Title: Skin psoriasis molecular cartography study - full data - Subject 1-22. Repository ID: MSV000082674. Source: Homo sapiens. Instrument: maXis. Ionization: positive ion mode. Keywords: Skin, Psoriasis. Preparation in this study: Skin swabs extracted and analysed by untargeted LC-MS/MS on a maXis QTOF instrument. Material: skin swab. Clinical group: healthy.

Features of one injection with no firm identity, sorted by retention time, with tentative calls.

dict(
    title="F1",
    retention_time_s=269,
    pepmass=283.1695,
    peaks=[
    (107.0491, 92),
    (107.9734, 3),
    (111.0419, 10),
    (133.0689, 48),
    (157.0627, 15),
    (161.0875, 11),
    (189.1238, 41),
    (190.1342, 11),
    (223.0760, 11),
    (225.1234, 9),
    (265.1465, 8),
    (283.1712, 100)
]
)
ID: Ion formula C19H23O2+; adduct and structure open. This scan alone may not settle the call.

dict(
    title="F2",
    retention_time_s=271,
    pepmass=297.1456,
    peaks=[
    (107.0495, 100, "C7H7O+"),
    (124.0882, 11),
    (133.0667, 56),
    (134.0659, 12),
    (175.0728, 12),
    (191.1020, 8),
    (236.1642, 12),
    (243.1366, 7, "C16H19O2+"),
    (279.1959, 9),
    (280.2403, 12)
]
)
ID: C19H21O3+; most likely C19H20O3 as [M+H]+. No structure assigned. This scan alone may not settle the call.
Chance of each structure for C19H20O3 [M+H]+: Platyphyllenone, O=C(C=CCCc1ccc(O)cc1)CCc1ccc(O)cc1 13%; something else 87%

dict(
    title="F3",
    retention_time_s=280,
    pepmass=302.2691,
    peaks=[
    (167.0713, 9),
    (183.1751, 16, "C12H23O+"),
    (234.2189, 17),
    (236.2359, 34, "C16H30N+"),
    (237.2433, 9),
    (248.2413, 9),
    (249.2211, 14, "C17H29O+"),
    (264.2332, 15),
    (265.2531, 9),
    (266.2469, 100, "C17H32NO+"),
    (267.2491, 27),
    (284.2584, 27, "C17H34NO2+"),
    (285.2098, 11),
    (302.2681, 58, "C17H36NO3+ (precursor)")
]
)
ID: A weak lead: SPB 17:1;O3, C17H35NO3, [M+H]+.

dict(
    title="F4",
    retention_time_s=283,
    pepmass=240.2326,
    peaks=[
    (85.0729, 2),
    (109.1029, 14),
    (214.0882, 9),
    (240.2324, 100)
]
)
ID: Best ion formula, uncertain: C15H30NO+. This scan alone may not settle the call.

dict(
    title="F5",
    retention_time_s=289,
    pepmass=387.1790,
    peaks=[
    (105.0694, 100, "C8H9+"),
    (106.0728, 9),
    (119.0475, 3),
    (121.0644, 16, "C8H9O+"),
    (129.0538, 2),
    (147.0628, 3),
    (267.1236, 4, "C14H19O5+"),
    (268.1286, 2),
    (387.1806, 12, "C22H27O6+ (precursor)")
]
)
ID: [M+H]+ of C22H26O6; best candidate, uncertain: Cc1ccc(C2OC3COC(c4ccc(C)cc4)OC3C(C(O)CO)O2)cc1.
Chance of each structure for C22H26O6 [M+H]+: Cc1ccc(C2OC3COC(c4ccc(C)cc4)OC3C(C(O)CO)O2)cc1 51%; Cc1ccc(C2OCC(C3OC(c4ccc(C)cc4)OC3C(O)CO)O2)cc1 5%; Cc1ccc(C2OCC(C(O)C(O)C3COC(c4ccc(C)cc4)O3)O2)cc1 4%; something else 40%

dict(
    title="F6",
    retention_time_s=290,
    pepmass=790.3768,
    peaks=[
    (105.0701, 31, "C8H9+"),
    (106.0711, 2),
    (121.0645, 9, "C8H9O+"),
    (267.1225, 20, "C14H19O5+"),
    (268.1263, 2),
    (281.1023, 2),
    (387.1793, 100, "C22H27O6+"),
    (388.1847, 19),
    (389.1894, 4),
    (404.2071, 28, "C22H30NO6+"),
    (405.2063, 12, "C26H29O4+"),
    (409.1612, 19)
]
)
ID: Best ion formula, uncertain: C44H56NO12+. This ion alone may not settle the call.

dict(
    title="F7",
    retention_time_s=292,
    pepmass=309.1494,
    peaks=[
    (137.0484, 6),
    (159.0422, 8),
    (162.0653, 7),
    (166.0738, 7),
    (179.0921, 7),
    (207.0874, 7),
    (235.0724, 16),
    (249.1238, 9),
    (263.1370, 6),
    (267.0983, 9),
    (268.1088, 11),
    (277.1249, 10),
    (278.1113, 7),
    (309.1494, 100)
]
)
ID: Best ion formula, uncertain: C20H21O3+. This scan alone may not settle the call.

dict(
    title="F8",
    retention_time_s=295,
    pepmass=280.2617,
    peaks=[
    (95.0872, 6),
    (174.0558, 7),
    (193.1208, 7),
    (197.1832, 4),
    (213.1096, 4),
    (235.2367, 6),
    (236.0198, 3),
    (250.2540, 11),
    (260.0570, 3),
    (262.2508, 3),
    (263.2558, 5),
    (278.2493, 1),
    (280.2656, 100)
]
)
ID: Best ion formula, uncertain: C18H34NO+. This scan alone may not settle the call.

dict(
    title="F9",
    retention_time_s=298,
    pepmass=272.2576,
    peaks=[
    (123.1185, 3),
    (170.1927, 5),
    (183.1774, 4),
    (224.2383, 12, "C15H30N+"),
    (228.1314, 3),
    (236.2391, 9),
    (251.1194, 4),
    (253.1894, 4),
    (254.2461, 100, "C16H32NO+"),
    (255.1218, 3),
    (255.2508, 30),
    (256.2468, 6),
    (256.2722, 3),
    (272.2586, 15, "C16H34NO2+ (precursor)")
]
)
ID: C16H34NO2+; most likely C16H33NO2 as [M+H]+. No structure assigned. This scan alone may not settle the call.

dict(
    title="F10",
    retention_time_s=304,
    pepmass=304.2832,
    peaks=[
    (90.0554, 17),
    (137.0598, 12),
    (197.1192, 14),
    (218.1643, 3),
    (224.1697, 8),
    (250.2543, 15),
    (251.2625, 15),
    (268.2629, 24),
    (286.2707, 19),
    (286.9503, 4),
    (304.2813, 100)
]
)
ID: Neutral losses: 2 H2O to 268.2629. Small ions: 90.0554 C3H8NO2+.

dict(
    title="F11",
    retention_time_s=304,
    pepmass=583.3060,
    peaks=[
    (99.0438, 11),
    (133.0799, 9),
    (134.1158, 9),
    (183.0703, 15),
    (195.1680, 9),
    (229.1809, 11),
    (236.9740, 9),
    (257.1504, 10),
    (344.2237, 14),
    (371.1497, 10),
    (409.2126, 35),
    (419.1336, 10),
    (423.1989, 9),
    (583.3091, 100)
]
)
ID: Best ion formula, uncertain: C28H48NaO11+. This ion alone may not settle the call.

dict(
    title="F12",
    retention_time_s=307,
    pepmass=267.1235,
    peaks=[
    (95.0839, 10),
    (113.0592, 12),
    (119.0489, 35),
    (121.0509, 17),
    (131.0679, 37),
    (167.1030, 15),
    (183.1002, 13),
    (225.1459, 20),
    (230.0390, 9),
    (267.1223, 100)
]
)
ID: Best ion formula, uncertain: C14H19O5+. This scan alone may not settle the call.

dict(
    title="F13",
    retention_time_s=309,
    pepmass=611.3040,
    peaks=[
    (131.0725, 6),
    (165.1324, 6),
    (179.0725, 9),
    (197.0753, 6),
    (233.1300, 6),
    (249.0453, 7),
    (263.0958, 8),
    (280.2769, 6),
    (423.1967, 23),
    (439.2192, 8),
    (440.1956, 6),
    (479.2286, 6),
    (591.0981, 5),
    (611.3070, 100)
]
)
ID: Best ion formula, uncertain: C29H48NaO12+. This scan alone may not settle the call.

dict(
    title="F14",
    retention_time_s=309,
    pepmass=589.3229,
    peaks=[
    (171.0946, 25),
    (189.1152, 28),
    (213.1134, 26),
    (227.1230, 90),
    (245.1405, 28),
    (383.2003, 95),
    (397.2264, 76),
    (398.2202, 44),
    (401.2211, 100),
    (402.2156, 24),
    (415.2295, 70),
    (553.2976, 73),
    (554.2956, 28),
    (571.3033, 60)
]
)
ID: Ion formula C29H49O12+; adduct and structure open. This scan alone may not settle the call. Some main peaks are unassigned, so the spectrum may be mixed.

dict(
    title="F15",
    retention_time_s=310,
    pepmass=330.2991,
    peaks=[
    (97.1022, 5, "C7H13+"),
    (109.1009, 6, "C8H13+"),
    (211.2093, 6),
    (264.2612, 12),
    (282.2922, 5),
    (292.2522, 4),
    (294.2784, 100, "C19H36NO+"),
    (295.2817, 27),
    (296.2794, 6),
    (297.1114, 6),
    (312.2886, 15, "C19H38NO2+"),
    (313.2934, 9),
    (315.2515, 6),
    (330.2945, 27)
]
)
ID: Ion formula C19H40NO3+; adduct and structure open. This scan alone may not settle the call.

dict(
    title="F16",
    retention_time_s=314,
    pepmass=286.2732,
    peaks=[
    (197.1954, 2),
    (227.1331, 2),
    (238.2549, 6),
    (250.2525, 6, "C17H32N+"),
    (251.2447, 3),
    (268.2639, 100, "C17H34NO+"),
    (269.2685, 23),
    (270.2721, 4),
    (286.2747, 11, "C17H36NO2+ (precursor)")
]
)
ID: Ion formula C17H36NO2+; adduct and structure open. This scan alone may not settle the call.
Chance of each structure for C17H35NO2 [M+H]+: 3-hydroxy-N-methylhexadecanamide, CCCCCCCCCCCCCC(O)CC(=O)NC 10%; something else 90%

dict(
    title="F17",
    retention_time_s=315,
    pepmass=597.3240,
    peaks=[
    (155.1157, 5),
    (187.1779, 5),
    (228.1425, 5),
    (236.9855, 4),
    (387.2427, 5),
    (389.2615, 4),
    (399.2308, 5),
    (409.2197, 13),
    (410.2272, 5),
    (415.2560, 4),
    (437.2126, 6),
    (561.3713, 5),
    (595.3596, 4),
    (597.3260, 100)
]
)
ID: Ion formula C29H50NaO11+; adduct and structure open. This scan alone may not settle the call.

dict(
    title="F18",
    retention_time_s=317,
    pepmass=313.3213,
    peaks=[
    (171.1548, 5),
    (179.1466, 6),
    (213.0133, 4),
    (243.0678, 8),
    (268.2638, 62, "C17H34NO+"),
    (269.2687, 13),
    (278.2218, 5),
    (311.3001, 7),
    (311.3349, 3),
    (313.3203, 100, "C19H41N2O+ (precursor)")
]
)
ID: C19H41N2O+; most likely C19H40N2O as [M+H]+. No structure assigned.
Chance of each structure for C19H40N2O [M+H]+: N-[3-(dimethylamino)propyl]tetradecanamide, CCCCCCCCCCCCCC(=O)NCCCN(C)C 46%; N-[2-(dimethylamino)ethyl]pentadecanamide, CCCCCCCCCCCCCCC(=O)NCCN(C)C 5%; something else 49%

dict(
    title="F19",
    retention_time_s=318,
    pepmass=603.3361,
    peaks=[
    (133.0871, 9, "C6H13O3+"),
    (171.1043, 17),
    (189.1135, 14),
    (227.1274, 65, "C12H19O4+"),
    (245.1314, 11, "C19H17+"),
    (305.1711, 13),
    (397.2269, 57),
    (398.2264, 10),
    (415.2328, 100, "C21H35O8+"),
    (416.2325, 19),
    (417.2322, 10, "C17H37O11+"),
    (567.3126, 32, "C30H47O10+"),
    (585.3304, 63, "C30H49O11+"),
    (586.3369, 12, "C30H50O11+•")
]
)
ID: Best ion formula, uncertain: C30H51O12+.

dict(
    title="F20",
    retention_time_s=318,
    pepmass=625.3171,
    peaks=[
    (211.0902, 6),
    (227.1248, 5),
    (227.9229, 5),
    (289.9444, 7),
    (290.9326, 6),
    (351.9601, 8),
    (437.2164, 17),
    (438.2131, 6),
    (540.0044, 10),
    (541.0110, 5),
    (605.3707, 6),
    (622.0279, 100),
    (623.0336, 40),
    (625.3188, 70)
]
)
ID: Best ion formula, uncertain: C30H50NaO12+. This scan alone may not settle the call. Some main peaks are unassigned, so the spectrum may be mixed.

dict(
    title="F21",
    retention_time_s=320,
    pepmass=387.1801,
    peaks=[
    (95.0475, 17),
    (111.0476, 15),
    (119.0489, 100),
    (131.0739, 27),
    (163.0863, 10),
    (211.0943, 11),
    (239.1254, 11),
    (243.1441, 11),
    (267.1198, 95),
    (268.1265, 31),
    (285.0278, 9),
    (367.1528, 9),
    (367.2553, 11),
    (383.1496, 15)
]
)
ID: Best ion formula, uncertain: C22H27O6+. This scan alone may not settle the call. Some main peaks are unassigned, so the spectrum may be mixed.

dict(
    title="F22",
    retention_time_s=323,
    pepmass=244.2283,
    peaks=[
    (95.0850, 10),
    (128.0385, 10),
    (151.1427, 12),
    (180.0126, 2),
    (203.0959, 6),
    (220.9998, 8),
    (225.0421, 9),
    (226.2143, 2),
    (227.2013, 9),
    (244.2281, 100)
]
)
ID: Ion formula C14H30NO2+; adduct and structure open. This scan alone may not settle the call.

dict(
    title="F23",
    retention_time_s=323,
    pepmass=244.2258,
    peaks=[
    (123.1119, 3),
    (140.0707, 3),
    (156.1090, 4),
    (163.0701, 2),
    (191.0239, 4),
    (197.2128, 1),
    (226.2160, 3, "C14H28NO+"),
    (227.2006, 12, "C14H27O2+"),
    (228.2064, 4),
    (244.2271, 100, "C14H30NO2+ (precursor)")
]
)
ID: Best ion formula, uncertain: C14H30NO2+.
Chance of each structure for C14H29NO2 [M+H]+: N-lauroylethanolamine, CCCCCCCCCCCC(=O)NCCO 20%; N-[(2S)-1-hydroxy-3-methylbutan-2-yl]nonanamide, CCCCCCCCC(=O)NC(CO)C(C)C 5%; something else 75%

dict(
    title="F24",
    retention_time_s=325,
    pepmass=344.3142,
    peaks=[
    (137.1387, 6),
    (225.2180, 8),
    (242.2481, 9, "C15H32NO+"),
    (248.2356, 6, "C17H30N+"),
    (263.2792, 6),
    (269.1387, 6),
    (278.2851, 17, "C19H36N+"),
    (290.2890, 6),
    (308.2935, 100, "C20H38NO+"),
    (309.2991, 25),
    (326.3037, 32, "C20H40NO2+"),
    (327.3051, 11),
    (341.1243, 18),
    (344.3167, 37, "C20H42NO3+ (precursor)")
]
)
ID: C20H42NO3+; most likely C20H41NO3 as [M+H]+. No structure assigned. This scan alone may not settle the call.

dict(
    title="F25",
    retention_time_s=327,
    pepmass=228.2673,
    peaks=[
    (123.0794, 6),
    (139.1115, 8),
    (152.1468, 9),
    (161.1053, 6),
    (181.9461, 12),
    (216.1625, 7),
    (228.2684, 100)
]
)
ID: Best ion formula, uncertain: C15H34N+. This scan alone may not settle the call.

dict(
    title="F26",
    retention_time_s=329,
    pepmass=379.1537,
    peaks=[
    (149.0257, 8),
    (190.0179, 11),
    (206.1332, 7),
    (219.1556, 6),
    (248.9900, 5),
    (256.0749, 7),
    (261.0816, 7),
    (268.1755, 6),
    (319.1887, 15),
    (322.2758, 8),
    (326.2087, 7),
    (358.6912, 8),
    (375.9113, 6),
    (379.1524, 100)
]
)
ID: Best ion formula, uncertain: C21H24NaO5+. This ion alone may not settle the call.

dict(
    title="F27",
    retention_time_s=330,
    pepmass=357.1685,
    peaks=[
    (91.0524, 8),
    (107.0823, 6),
    (118.9353, 7),
    (119.0485, 100, "C8H7O+"),
    (141.0920, 5, "C8H13O2+"),
    (219.0899, 8),
    (237.1108, 57, "C13H17O4+"),
    (246.0696, 6),
    (274.8951, 5),
    (295.1109, 6),
    (295.1342, 10, "C19H19O3+"),
    (313.1999, 6),
    (338.0725, 9),
    (355.3195, 9)
]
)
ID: Best ion formula, uncertain: C21H25O5+.
Chance of each structure for C21H24O5 [M+H]+: 3-(3-benzoyloxypropoxy)propyl 4-methylbenzoate, Cc1ccc(C(=O)OCCCOCCCOC(=O)c2ccccc2)cc1 11%; something else 89%

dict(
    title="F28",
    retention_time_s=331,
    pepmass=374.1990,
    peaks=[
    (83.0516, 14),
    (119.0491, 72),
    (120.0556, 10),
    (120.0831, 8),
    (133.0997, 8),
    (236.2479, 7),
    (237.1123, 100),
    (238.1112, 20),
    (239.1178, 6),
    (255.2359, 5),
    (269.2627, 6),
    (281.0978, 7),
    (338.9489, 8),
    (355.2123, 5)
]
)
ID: Candidate ion formulas, none certain: C18H32NO5S+, score 0.28.

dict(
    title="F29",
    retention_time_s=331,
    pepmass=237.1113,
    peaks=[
    (101.0549, 11),
    (105.0313, 10),
    (119.0493, 100, "C8H7O+"),
    (194.9781, 2),
    (235.1791, 7)
]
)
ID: C13H17O4+; most likely C13H16O4 as [M+H]+. No structure assigned.
